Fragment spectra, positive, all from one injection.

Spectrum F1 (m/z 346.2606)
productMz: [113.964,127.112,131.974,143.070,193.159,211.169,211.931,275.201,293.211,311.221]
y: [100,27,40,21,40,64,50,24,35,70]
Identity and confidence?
Ion formula probably C18H36NO5+. Confidence 0.59. RT 3.4 min.
Peaks:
  311.221 C18H31O4+
  293.211 C18H29O3+
  275.201 C18H27O2+
  211.169 C13H23O2+
  143.070 C7H11O3+
  127.112 C8H15O+

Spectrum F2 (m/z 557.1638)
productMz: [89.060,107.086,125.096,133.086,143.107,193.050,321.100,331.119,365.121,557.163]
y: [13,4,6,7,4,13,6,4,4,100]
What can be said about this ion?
Ion formula probably C26H30NaO12+. Confidence 0.81. RT 3.6 min.
Peaks:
  557.163 C26H30NaO12+ (precursor)
  365.121 C16H22NaO8+
  331.119 C18H19O6+
  193.050 C10H9O4+
  143.107 C8H15O2+
  125.096 C8H13O+
  107.086 C8H11+
  89.060 C4H9O2+

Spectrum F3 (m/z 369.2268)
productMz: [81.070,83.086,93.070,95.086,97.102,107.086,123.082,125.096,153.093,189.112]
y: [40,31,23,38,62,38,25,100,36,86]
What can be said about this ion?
Candidate ion formulas, none certain: C20H33O6+, score 0.71. Under C20H33O6+: assigned ions: 189.112 C9H17O4+, 125.096 C8H13O+, 107.086 C8H11+, 97.102 C7H13+, 95.086 C7H11+, 93.070 C7H9+, 83.086 C6H11+, 81.070 C6H9+. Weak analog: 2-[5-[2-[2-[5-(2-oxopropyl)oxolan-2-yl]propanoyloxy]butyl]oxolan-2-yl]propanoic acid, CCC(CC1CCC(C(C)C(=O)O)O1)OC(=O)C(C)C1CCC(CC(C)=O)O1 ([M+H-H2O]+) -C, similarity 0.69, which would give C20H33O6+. RT 3.8 min.

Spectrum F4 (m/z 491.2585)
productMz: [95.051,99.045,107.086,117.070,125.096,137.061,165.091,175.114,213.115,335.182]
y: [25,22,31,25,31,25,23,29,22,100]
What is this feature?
By mass alone: 125.096 C8H13O+, 117.070 C9H9+, 107.086 C8H11+. RT 3.9 min.

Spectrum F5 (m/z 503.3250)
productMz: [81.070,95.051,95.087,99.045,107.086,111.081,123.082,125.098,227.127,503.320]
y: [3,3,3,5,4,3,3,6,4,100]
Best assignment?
By mass alone: 111.081 C7H11O+, 107.086 C8H11+, 99.045 C5H7O2+, 81.070 C6H9+. RT 4.0 min.

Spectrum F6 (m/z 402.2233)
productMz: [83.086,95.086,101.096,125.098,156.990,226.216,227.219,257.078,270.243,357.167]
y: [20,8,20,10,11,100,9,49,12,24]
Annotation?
Precursor loses C2H7N to 357.167. By mass alone: 101.096 C6H13O+, 95.086 C7H11+, 83.086 C6H11+. RT 4.2 min.

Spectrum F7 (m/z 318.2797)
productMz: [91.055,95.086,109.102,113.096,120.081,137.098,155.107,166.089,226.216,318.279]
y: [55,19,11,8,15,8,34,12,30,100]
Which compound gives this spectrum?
Likely formula C21H36NO ([M]+, ion C21H36NO+). Confidence 0.84. RT 4.4 min.
Ranked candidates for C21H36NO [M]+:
  CC(=O)CCCCCCCCCC[N+](C)(C)Cc1ccccc1 (in silico) 0.10
  other 0.90
Peaks:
  318.279 C21H36NO+ (precursor)
  226.216 C14H28NO+
  120.081 C8H10N+
  113.096 C7H13O+
  109.102 C8H13+
  95.086 C7H11+
  91.055 C7H7+

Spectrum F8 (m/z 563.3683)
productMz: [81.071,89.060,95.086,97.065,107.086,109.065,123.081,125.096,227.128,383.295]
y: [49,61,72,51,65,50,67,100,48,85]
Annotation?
By mass alone: 125.096 C8H13O+, 123.081 C8H11O+, 109.065 C7H9O+, 107.086 C8H11+, 97.065 C6H9O+, 95.086 C7H11+, 89.060 C4H9O2+, 81.071 C6H9+. Possible markers: 89.060 (polyethylene glycol unit). Candidate ion formulas, none certain: C31H51N2O7+, score 0.38. RT 4.6 min.

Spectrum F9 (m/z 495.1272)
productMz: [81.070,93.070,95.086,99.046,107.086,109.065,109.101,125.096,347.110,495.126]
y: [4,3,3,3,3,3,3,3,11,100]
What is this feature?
By mass alone: 125.096 C8H13O+, 109.101 C8H13+, 109.065 C7H9O+, 107.086 C8H11+, 95.086 C7H11+, 93.070 C7H9+, 81.070 C6H9+. RT 4.6 min.

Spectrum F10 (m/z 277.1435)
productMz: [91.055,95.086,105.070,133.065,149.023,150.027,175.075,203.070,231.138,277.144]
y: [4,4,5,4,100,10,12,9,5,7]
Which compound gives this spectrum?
Ion formula probably C16H21O4+. A better scan would help confirm this. Confidence 0.90. RT 4.6 min.
Peaks:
  277.144 C16H21O4+ (precursor)
  231.138 C15H19O2+
  203.070 C12H11O3+
  175.075 C11H11O2+
  149.023 C8H5O3+
  105.070 C8H9+
  95.086 C7H11+

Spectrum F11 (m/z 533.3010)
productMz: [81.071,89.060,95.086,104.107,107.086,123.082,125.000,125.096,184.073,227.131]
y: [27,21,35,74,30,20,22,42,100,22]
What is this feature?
By mass alone: 125.096 C8H13O+, 107.086 C8H11+, 104.107 C5H14NO+, 95.086 C7H11+, 89.060 C4H9O2+, 81.071 C6H9+. Possible markers: 104.107 (choline), 89.060 (polyethylene glycol unit). RT 4.6 min.

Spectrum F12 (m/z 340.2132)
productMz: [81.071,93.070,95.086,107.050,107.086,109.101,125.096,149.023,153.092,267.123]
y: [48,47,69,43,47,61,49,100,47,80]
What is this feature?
Ion formula probably C18H30NO5+. Confidence 0.68. RT 4.6 min.
Peaks:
  267.123 C14H19O5+
  153.092 C9H13O2+
  149.023 C8H5O3+
  125.096 C8H13O+
  109.101 C8H13+
  107.086 C8H11+
  107.050 C7H7O+
  95.086 C7H11+
  93.070 C7H9+
  81.071 C6H9+

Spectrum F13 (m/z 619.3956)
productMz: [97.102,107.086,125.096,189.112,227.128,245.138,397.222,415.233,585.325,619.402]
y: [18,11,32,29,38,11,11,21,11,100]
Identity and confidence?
By mass alone: 125.096 C8H13O+, 107.086 C8H11+, 97.102 C7H13+. Candidate ion formulas, none certain: C34H55N2O8+, score 0.26. RT 4.7 min.

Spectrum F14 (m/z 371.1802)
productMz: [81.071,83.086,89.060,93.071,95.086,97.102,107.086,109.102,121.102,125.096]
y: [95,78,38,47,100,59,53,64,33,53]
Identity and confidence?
Ion formula probably C20H28NaO5+. Confidence 0.59. RT 4.7 min.
Peaks:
  125.096 C8H13O+
  121.102 C9H13+
  109.102 C8H13+
  107.086 C8H11+
  97.102 C7H13+
  95.086 C7H11+
  93.071 C7H9+
  83.086 C6H11+
  81.071 C6H9+

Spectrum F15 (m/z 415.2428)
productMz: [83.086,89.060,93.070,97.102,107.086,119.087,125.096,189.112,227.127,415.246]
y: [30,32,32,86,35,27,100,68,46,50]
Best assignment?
By mass alone: 125.096 C8H13O+, 107.086 C8H11+, 97.102 C7H13+, 93.070 C7H9+, 89.060 C4H9O2+, 83.086 C6H11+. Possible markers: 89.060 (polyethylene glycol unit). RT 4.8 min.

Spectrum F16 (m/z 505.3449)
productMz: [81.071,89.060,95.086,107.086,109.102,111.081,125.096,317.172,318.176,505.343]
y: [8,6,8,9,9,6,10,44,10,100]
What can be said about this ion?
By mass alone: 125.096 C8H13O+, 111.081 C7H11O+, 109.102 C8H13+, 107.086 C8H11+, 95.086 C7H11+, 89.060 C4H9O2+, 81.071 C6H9+. RT 4.9 min.

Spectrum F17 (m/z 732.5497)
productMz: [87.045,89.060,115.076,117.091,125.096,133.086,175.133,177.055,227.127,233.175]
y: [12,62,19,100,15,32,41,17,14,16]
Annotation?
[M+NH4]+ of C36H74O13; best candidate, uncertain: PPG (12), CC(O)COC(C)COC(C)COC(C)COC(C)COC(C)COC(C)COC(C)COC(C)COC(C)COC(C)COC(C)CO. Likely class: Organooxygen compounds. Confidence 0.68. RT 5.0 min.
Ranked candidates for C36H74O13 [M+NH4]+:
  PPG (12), CC(O)COC(C)COC(C)COC(C)COC(C)COC(C)COC(C)COC(C)COC(C)COC(C)COC(C)COC(C)CO 0.68
  OCCCOCCCOCCCOCCCOCCCOCCCOCCCOCCCOCCCOCCCOCCCOCCCO 0.05
  other 0.27
Peaks:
  233.175 C12H25O4+
  227.127 C12H19O4+
  177.055 C10H9O3+
  175.133 C9H19O3+
  125.096 C8H13O+
  117.091 C6H13O2+
  115.076 C6H11O2+
  89.060 C4H9O2+
  87.045 C4H7O2+

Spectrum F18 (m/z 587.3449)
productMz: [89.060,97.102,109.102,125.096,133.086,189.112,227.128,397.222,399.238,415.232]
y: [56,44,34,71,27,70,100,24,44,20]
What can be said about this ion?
Ion formula probably C30H51O11+. RT 5.1 min.
Peaks:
  415.232 C21H35O8+
  399.238 C21H35O7+
  397.222 C21H33O7+
  227.128 C12H19O4+
  189.112 C9H17O4+
  125.096 C8H13O+
  109.102 C8H13+
  97.102 C7H13+
  89.060 C4H9O2+

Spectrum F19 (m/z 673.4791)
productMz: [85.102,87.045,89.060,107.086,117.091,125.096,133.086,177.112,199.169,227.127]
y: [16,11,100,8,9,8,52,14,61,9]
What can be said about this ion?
Candidate ion formulas, none certain: C37H70O8P+, score 0.58. Top candidate: [M+H]+ of C37H69O8P. Under C37H70O8P+: fragments: 227.127 C12H19O4+, 199.169 C12H23O2+, 125.096 C8H13O+, 117.091 C6H13O2+, 107.086 C8H11+, 87.045 C4H7O2+, 85.102 C6H13+. RT 5.1 min.

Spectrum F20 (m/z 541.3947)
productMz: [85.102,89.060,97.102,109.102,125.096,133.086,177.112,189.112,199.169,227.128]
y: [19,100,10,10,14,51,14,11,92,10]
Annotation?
Ion formula probably C27H57O10+. This ion alone may not settle the call. Confidence 0.80. RT 5.1 min.
Peaks:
  227.128 C12H19O4+
  199.169 C12H23O2+
  189.112 C9H17O4+
  177.112 C8H17O4+
  125.096 C8H13O+
  109.102 C8H13+
  97.102 C7H13+
  89.060 C4H9O2+
  85.102 C6H13+

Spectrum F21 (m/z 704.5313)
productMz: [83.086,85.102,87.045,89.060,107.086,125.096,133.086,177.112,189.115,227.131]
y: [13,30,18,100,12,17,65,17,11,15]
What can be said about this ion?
Candidate ion formulas, none certain: C38H74NO10+, score 0.75. Under C38H74NO10+: fragments: 125.096 C8H13O+, 107.086 C8H11+, 87.045 C4H7O2+, 85.102 C6H13+, 83.086 C6H11+. RT 5.1 min.

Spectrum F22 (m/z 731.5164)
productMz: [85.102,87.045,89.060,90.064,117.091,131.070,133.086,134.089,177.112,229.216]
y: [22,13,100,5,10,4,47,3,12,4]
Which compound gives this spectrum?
Ion formula probably C36H75O14+. Likely class: Organooxygen compounds. A better scan would help confirm this. Confidence 0.89. RT 5.2 min.
Peaks:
  177.112 C8H17O4+
  117.091 C6H13O2+
  89.060 C4H9O2+
  87.045 C4H7O2+
  85.102 C6H13+

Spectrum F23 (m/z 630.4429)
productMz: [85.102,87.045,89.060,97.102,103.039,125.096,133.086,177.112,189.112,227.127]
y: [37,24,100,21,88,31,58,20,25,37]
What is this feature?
By mass alone: 125.096 C8H13O+, 103.039 C4H7O3+, 97.102 C7H13+, 89.060 C4H9O2+, 87.045 C4H7O2+, 85.102 C6H13+. Possible markers: 89.060 (polyethylene glycol unit). RT 5.2 min.

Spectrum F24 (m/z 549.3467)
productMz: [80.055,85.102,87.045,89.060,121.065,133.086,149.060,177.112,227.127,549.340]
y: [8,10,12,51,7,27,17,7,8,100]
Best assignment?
By mass alone: 121.065 C8H9O+, 89.060 C4H9O2+, 87.045 C4H7O2+, 85.102 C6H13+. Possible markers: 89.060 (polyethylene glycol unit). RT 5.2 min.

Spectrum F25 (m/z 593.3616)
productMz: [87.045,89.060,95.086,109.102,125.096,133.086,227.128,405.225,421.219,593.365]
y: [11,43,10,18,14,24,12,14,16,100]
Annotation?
By mass alone: 125.096 C8H13O+, 109.102 C8H13+, 95.086 C7H11+, 89.060 C4H9O2+, 87.045 C4H7O2+. Possible markers: 89.060 (polyethylene glycol unit). RT 5.3 min.

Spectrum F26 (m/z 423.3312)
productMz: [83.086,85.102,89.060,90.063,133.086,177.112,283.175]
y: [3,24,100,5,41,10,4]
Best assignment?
[M+H]+ of C22H46O7; a weak lead is CCCCCCCCCCOCCOCCOCCOCCOCCOCCO or something close to it. Likely class: Organooxygen compounds. Confidence 0.63. RT 5.3 min.
Ranked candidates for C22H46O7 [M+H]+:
  CCCCCCCCCCOCCOCCOCCOCCOCCOCCO 0.63
  CCCCCC(CCC)COCCOCCOCCOCCOCCOCCO 0.05
  other 0.32
Peaks:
  177.112 C8H17O4+
  89.060 C4H9O2+
  85.102 C6H13+

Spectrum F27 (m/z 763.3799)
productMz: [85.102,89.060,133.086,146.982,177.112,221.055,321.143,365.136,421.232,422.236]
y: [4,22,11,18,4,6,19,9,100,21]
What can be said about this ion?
By mass alone: 89.060 C4H9O2+. Possible markers: 89.060 (polyethylene glycol unit). RT 5.4 min.

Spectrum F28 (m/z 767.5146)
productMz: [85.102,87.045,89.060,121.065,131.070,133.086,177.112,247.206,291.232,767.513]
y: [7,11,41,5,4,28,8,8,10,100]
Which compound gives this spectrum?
By mass alone: 131.070 C6H11O3+, 121.065 C8H9O+, 89.060 C4H9O2+, 87.045 C4H7O2+, 85.102 C6H13+. Possible markers: 89.060 (polyethylene glycol unit). RT 5.4 min.

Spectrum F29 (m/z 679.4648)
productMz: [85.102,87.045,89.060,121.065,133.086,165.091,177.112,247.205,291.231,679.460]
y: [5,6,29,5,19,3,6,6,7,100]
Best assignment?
By mass alone: 121.065 C8H9O+, 89.060 C4H9O2+, 87.045 C4H7O2+, 85.102 C6H13+. Possible markers: 89.060 (polyethylene glycol unit). Candidate ion formulas, none certain: C36H63N4O8+, score 0.21. RT 5.4 min.

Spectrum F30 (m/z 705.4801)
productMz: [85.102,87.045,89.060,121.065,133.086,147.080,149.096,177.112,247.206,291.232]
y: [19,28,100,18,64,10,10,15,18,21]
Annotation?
[M+H]+ of C37H68O12; a weak lead is CCCCCCCCCc1ccc(OCCOCCOCCOCCOCCOCCOCCOCCOCCOCCOCCO)cc1 or something close to it. Likely class: Phenol ethers. Confidence 0.52. RT 5.4 min.
Ranked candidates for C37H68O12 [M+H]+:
  CCCCCCCCCc1ccc(OCCOCCOCCOCCOCCOCCOCCOCCOCCOCCOCCO)cc1 0.30
  other 0.70
Peaks:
  291.232 C19H31O2+
  247.206 C17H27O+
  177.112 C8H17O4+
  149.096 C10H13O+
  147.080 C10H11O+
  121.065 C8H9O+
  89.060 C4H9O2+
  87.045 C4H7O2+
  85.102 C6H13+

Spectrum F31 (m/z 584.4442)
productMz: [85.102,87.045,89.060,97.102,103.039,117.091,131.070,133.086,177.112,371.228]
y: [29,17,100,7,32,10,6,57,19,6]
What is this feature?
By mass alone: 131.070 C6H11O3+, 117.091 C6H13O2+, 103.039 C4H7O3+, 97.102 C7H13+, 89.060 C4H9O2+, 87.045 C4H7O2+, 85.102 C6H13+. Possible markers: 89.060 (polyethylene glycol unit). RT 5.7 min.

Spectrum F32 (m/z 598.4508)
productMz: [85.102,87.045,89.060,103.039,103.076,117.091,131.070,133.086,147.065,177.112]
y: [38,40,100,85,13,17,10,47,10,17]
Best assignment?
[M+NH4]+ of C30H60O10; a weak lead is CCCCCCCCCCCCCCOCCOCCOCCOCCOCCOCCOCCOCC(=O)O or something close to it. Confidence 0.62. RT 5.7 min.
Ranked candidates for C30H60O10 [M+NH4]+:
  CCCCCCCCCCCCCCOCCOCCOCCOCCOCCOCCOCCOCC(=O)O 0.62
  other 0.38
Peaks:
  177.112 C8H17O4+
  147.065 C6H11O4+
  131.070 C6H11O3+
  117.091 C6H13O2+
  103.076 C5H11O2+
  103.039 C4H7O3+
  89.060 C4H9O2+
  87.045 C4H7O2+
  85.102 C6H13+

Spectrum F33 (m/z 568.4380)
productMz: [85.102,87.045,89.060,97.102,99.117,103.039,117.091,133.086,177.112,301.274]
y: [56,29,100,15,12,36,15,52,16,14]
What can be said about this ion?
By mass alone: 117.091 C6H13O2+, 103.039 C4H7O3+, 99.117 C7H15+, 97.102 C7H13+, 89.060 C4H9O2+, 87.045 C4H7O2+, 85.102 C6H13+. Possible markers: 89.060 (polyethylene glycol unit). RT 5.9 min.

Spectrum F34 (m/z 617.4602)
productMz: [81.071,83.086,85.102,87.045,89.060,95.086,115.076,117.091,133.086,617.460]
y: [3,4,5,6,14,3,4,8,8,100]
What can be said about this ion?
Likely formula C32H66O9 ([M+Na]+, ion C32H66NaO9+). Likely class: Organooxygen compounds. This ion alone may not settle the call. Confidence 0.88. RT 5.9 min.
Peaks:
  617.460 C32H66NaO9+ (precursor)
  117.091 C6H13O2+
  115.076 C6H11O2+
  95.086 C7H11+
  87.045 C4H7O2+
  85.102 C6H13+
  83.086 C6H11+

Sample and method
Organism listed for the study: Homo sapiens
Acquired on: Q Exactive
Preparation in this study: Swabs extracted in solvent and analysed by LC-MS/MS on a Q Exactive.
Material: car surface swab
Data set: MS Group 3 through 3
